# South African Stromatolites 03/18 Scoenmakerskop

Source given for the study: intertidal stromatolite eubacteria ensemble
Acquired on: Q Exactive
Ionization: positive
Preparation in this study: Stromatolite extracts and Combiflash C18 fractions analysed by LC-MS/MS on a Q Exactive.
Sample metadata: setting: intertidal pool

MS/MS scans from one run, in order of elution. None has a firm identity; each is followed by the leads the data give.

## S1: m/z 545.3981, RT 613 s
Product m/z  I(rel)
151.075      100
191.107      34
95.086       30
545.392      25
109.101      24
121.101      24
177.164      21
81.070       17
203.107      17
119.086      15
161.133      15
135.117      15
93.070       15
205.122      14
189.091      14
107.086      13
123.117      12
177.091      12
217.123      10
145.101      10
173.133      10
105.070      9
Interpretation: Low-mass fragments fit 173.133 C13H17+, 161.133 C12H17+, 145.101 C11H13+, 135.117 C10H15+, 123.117 C9H15+, 121.101 C9H13+, 119.086 C9H11+, 109.101 C8H13+, 107.086 C8H11+, 105.070 C8H9+, 95.086 C7H11+, 93.070 C7H9+, 81.070 C6H9+. Candidate ion formulas, none certain: C29H57N2O5S+ 0.39; C37H53O3+ 0.26; C30H58O6P+ 0.18. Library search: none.

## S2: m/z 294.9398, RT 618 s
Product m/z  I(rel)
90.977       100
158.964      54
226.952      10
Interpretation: Likely inorganic or metal-containing ion. (p = 0.80)

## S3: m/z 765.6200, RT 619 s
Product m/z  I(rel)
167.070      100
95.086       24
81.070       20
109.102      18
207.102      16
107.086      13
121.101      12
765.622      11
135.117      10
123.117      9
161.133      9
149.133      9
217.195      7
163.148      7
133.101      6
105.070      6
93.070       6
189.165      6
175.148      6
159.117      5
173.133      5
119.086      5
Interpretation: Low-mass fragments fit 163.148 C12H19+, 161.133 C12H17+, 159.117 C12H15+, 149.133 C11H17+, 135.117 C10H15+, 133.101 C10H13+, 123.117 C9H15+, 121.101 C9H13+, 109.102 C8H13+, 107.086 C8H11+, 105.070 C8H9+, 95.086 C7H11+, 93.070 C7H9+, 81.070 C6H9+. No confident formula. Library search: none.

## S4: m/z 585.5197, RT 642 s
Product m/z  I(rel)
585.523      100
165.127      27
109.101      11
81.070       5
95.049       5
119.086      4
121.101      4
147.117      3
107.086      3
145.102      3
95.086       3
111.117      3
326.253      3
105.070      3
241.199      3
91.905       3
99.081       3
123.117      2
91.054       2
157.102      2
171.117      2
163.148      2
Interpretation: Low-mass fragments fit 171.117 C13H15+, 165.127 C11H17O+, 163.148 C12H19+, 157.102 C12H13+, 147.117 C11H15+, 145.102 C11H13+, 123.117 C9H15+, 121.101 C9H13+, 119.086 C9H11+, 111.117 C8H15+, 109.101 C8H13+, 107.086 C8H11+, 105.070 C8H9+, 99.081 C6H11O+, 95.086 C7H11+, 95.049 C6H7O+, 91.054 C7H7+, 81.070 C6H9+. No confident formula. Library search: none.

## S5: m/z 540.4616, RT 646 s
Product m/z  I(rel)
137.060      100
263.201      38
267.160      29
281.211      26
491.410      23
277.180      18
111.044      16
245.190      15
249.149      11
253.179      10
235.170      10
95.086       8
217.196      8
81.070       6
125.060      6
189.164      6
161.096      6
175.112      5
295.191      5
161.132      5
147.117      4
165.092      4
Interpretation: Candidate ion formulas, none certain: C32H62NO5+ 0.77. Top candidate: [M+NH4]+ of C32H58O5. If C32H62NO5+: assigned ions: 491.410 C31H55O4+, 295.191 C17H27O4+, 281.211 C17H29O3+, 277.180 C17H25O3+, 267.160 C15H23O4+, 263.201 C17H27O2+, 253.179 C15H25O3+, 249.149 C15H21O3+, 245.190 C17H25O+, 235.170 C15H23O2+, 217.196 C16H25+, 189.164 C14H21+, 175.112 C12H15O+, 165.092 C10H13O2+, 161.132 C12H17+, 161.096 C11H13O+, 147.117 C11H15+, 137.060 C8H9O2+, 125.060 C7H9O2+, 111.044 C6H7O2+, 95.086 C7H11+, 81.070 C6H9+. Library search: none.

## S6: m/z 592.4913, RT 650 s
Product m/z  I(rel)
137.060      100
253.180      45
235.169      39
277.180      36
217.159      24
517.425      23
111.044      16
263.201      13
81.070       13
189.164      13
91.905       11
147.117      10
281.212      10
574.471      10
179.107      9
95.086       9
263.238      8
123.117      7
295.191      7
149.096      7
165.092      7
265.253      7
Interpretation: Low-mass fragments fit 165.092 C10H13O2+, 147.117 C11H15+, 123.117 C9H15+, 111.044 C6H7O2+, 95.086 C7H11+, 81.070 C6H9+. No confident formula. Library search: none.

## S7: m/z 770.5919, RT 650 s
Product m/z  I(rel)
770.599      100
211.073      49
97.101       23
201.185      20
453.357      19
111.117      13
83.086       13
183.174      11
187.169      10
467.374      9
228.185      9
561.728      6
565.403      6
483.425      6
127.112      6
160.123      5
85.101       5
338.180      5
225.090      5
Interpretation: Low-mass fragments fit 127.112 C8H15O+, 111.117 C8H15+, 97.101 C7H13+, 85.101 C6H13+, 83.086 C6H11+. No confident formula. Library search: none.

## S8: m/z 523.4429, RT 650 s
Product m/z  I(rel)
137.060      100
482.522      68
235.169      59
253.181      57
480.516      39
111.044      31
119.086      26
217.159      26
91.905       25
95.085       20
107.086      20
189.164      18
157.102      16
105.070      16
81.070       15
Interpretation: Low-mass fragments fit 157.102 C12H13+, 119.086 C9H11+, 111.044 C6H7O2+, 107.086 C8H11+, 105.070 C8H9+, 95.085 C7H11+, 81.070 C6H9+. No confident formula. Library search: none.

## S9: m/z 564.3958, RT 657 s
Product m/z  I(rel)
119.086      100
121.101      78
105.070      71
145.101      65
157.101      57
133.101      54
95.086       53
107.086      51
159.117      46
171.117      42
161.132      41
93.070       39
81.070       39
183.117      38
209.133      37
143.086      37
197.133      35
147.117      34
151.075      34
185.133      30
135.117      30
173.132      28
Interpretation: Low-mass fragments fit 173.132 C13H17+, 171.117 C13H15+, 161.132 C12H17+, 159.117 C12H15+, 157.101 C12H13+, 147.117 C11H15+, 145.101 C11H13+, 143.086 C11H11+, 135.117 C10H15+, 133.101 C10H13+, 121.101 C9H13+, 119.086 C9H11+, 107.086 C8H11+, 105.070 C8H9+, 95.086 C7H11+, 93.070 C7H9+, 81.070 C6H9+. No confident formula. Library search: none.

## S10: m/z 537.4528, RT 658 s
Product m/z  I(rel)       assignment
137.060      100          C8H9O2+
263.201      38           C17H27O2+
281.211      34           C17H29O3+
119.086      25           C9H11+
95.086       21           C7H11+
121.101      21           C9H13+
282.281      19
133.101      18           C10H13+
111.044      17           C6H7O2+
245.190      16           C17H25O+
81.070       16           C6H9+
105.070      15           C8H9+
107.086      15           C8H11+
145.101      14           C11H13+
147.117      14           C11H15+
93.070       14           C7H9+
217.196      13           C16H25+
171.117      12           C13H15+
197.133      12           C15H17+
161.132      10           C12H17+
133.065      10           C9H9O+
159.117      10           C12H15+
Interpretation: Tentative composition C33H61O5+. (p = 0.77)

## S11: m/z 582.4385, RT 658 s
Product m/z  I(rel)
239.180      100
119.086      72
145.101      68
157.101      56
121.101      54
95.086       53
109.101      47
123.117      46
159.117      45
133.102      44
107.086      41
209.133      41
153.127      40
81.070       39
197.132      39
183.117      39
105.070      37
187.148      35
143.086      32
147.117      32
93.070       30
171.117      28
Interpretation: Low-mass fragments fit 171.117 C13H15+, 159.117 C12H15+, 157.101 C12H13+, 153.127 C10H17O+, 147.117 C11H15+, 145.101 C11H13+, 143.086 C11H11+, 133.102 C10H13+, 123.117 C9H15+, 121.101 C9H13+, 119.086 C9H11+, 109.101 C8H13+, 107.086 C8H11+, 105.070 C8H9+, 95.086 C7H11+, 93.070 C7H9+, 81.070 C6H9+. Candidate ion formulas, none certain: C33H60NO7+ 0.38. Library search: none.

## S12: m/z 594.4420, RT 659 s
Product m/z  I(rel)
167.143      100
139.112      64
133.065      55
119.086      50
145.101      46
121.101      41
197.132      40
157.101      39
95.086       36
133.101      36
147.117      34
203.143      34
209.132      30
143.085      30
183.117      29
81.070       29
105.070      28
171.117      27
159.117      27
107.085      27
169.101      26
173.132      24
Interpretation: Low-mass fragments fit 173.132 C13H17+, 171.117 C13H15+, 169.101 C13H13+, 167.143 C11H19O+, 159.117 C12H15+, 157.101 C12H13+, 147.117 C11H15+, 145.101 C11H13+, 143.085 C11H11+, 139.112 C9H15O+, 133.101 C10H13+, 121.101 C9H13+, 119.086 C9H11+, 107.085 C8H11+, 105.070 C8H9+, 95.086 C7H11+, 81.070 C6H9+. No confident formula. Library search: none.

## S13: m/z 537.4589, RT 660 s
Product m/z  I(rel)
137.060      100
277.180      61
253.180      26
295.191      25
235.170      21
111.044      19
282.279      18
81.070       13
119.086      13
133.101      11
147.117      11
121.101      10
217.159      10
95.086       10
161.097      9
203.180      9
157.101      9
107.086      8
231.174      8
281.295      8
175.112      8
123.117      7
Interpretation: Low-mass fragments fit 157.101 C12H13+, 147.117 C11H15+, 133.101 C10H13+, 123.117 C9H15+, 121.101 C9H13+, 119.086 C9H11+, 111.044 C6H7O2+, 107.086 C8H11+, 95.086 C7H11+, 81.070 C6H9+. No confident formula. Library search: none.

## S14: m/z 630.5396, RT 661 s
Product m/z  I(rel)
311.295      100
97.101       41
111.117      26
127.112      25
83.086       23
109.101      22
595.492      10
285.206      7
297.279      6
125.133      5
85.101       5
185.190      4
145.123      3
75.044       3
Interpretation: Low-mass fragments fit 127.112 C8H15O+, 125.133 C9H17+, 111.117 C8H15+, 109.101 C8H13+, 97.101 C7H13+, 83.086 C6H11+. No confident formula. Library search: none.

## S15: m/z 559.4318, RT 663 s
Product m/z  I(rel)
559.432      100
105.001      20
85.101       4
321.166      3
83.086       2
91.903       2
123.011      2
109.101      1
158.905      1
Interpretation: Low-mass fragments fit 109.101 C8H13+, 85.101 C6H13+, 83.086 C6H11+. No confident formula. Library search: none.

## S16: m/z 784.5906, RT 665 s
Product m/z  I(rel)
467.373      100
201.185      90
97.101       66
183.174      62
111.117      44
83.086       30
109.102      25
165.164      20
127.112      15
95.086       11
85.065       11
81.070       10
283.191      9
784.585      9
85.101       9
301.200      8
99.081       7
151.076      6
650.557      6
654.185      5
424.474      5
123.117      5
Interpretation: Low-mass fragments fit 165.164 C12H21+, 151.076 C9H11O2+, 127.112 C8H15O+, 123.117 C9H15+, 111.117 C8H15+, 109.102 C8H13+, 99.081 C6H11O+, 97.101 C7H13+, 95.086 C7H11+, 85.101 C6H13+, 85.065 C5H9O+, 83.086 C6H11+, 81.070 C6H9+. No confident formula. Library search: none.

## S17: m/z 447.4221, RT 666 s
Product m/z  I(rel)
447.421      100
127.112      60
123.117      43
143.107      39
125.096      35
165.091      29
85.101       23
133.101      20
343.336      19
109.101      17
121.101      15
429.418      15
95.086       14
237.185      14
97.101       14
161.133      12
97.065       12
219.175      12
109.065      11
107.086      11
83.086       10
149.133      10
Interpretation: Low-mass fragments fit 161.133 C12H17+, 149.133 C11H17+, 143.107 C8H15O2+, 133.101 C10H13+, 127.112 C8H15O+, 125.096 C8H13O+, 123.117 C9H15+, 121.101 C9H13+, 109.101 C8H13+, 109.065 C7H9O+, 107.086 C8H11+, 97.101 C7H13+, 97.065 C6H9O+, 95.086 C7H11+, 85.101 C6H13+, 83.086 C6H11+. No confident formula. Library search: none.

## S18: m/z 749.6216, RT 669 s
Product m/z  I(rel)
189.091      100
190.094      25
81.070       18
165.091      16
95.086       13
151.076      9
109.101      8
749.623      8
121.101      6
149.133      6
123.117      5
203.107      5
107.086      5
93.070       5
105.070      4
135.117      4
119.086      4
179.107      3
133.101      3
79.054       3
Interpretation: Low-mass fragments fit 151.076 C9H11O2+, 149.133 C11H17+, 123.117 C9H15+, 121.101 C9H13+, 109.101 C8H13+, 95.086 C7H11+, 81.070 C6H9+. Candidate ion formulas, none certain: C53H81O2+ 0.14. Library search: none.

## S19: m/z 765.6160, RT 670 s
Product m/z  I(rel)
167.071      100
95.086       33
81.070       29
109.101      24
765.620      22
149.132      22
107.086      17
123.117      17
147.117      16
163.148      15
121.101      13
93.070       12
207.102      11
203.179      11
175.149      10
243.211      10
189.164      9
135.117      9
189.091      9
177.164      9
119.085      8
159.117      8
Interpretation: Low-mass fragments fit 163.148 C12H19+, 159.117 C12H15+, 149.132 C11H17+, 147.117 C11H15+, 135.117 C10H15+, 123.117 C9H15+, 119.085 C9H11+, 109.101 C8H13+, 107.086 C8H11+, 95.086 C7H11+, 93.070 C7H9+, 81.070 C6H9+. No confident formula. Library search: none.

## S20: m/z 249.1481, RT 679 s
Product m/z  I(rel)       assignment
137.060      100          C8H9O2+
124.087      11
107.086      11           C8H11+
111.044      10           C6H7O2+
81.070       7            C6H9+
185.132      6
203.144      6            C14H19O+ loss of CH2O2
95.085       6            C7H11+
125.059      5            C7H9O2+
108.068      4
149.096      4            C10H13O+
147.116      4
135.081      4
80.040       4
158.844      3
110.981      3
79.054       3
Interpretation: C15H21O3+; most likely C15H20O3 as [M+H]+. No structure assigned. (p = 0.83)

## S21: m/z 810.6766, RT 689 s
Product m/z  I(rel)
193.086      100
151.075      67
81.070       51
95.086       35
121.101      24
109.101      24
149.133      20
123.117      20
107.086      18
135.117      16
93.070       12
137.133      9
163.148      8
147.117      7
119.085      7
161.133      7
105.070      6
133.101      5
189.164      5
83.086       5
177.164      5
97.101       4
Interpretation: Low-mass fragments fit 163.148 C12H19+, 161.133 C12H17+, 149.133 C11H17+, 147.117 C11H15+, 137.133 C10H17+, 135.117 C10H15+, 133.101 C10H13+, 123.117 C9H15+, 121.101 C9H13+, 119.085 C9H11+, 109.101 C8H13+, 107.086 C8H11+, 105.070 C8H9+, 95.086 C7H11+, 93.070 C7H9+, 83.086 C6H11+, 81.070 C6H9+. No confident formula. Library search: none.

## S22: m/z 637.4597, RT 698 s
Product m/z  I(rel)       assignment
297.183      100          C18H26NaO2+
637.456      26           C42H62NaO3+ precursor
312.206      19           C19H29NaO2+•
227.141      5            C14H20NaO+
Interpretation: C42H62NaO3+; most likely C42H62O3 as [M+Na]+. No structure assigned. This ion alone may not settle the call. (p = 0.77)
